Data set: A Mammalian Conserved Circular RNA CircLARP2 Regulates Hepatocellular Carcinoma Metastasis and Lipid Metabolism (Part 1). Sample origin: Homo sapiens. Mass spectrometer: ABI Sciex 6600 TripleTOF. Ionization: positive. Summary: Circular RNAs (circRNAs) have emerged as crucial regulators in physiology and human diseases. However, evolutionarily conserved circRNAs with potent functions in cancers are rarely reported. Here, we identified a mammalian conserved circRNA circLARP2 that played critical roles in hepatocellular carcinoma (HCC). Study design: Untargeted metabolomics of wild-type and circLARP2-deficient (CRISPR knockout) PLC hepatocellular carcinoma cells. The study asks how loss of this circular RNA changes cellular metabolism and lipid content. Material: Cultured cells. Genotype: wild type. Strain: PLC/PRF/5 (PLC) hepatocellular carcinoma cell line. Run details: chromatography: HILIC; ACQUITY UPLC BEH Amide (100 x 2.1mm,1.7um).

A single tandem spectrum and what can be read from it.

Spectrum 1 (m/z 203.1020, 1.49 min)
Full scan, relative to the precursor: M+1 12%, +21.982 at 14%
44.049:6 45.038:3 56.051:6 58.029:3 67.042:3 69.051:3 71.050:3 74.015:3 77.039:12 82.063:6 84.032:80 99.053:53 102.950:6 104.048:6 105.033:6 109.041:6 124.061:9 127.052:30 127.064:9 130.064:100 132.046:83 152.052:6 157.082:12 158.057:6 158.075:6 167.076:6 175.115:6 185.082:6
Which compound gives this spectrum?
Tentative composition C8H15N2O4+. This spectrum alone may not be enough to confirm it.
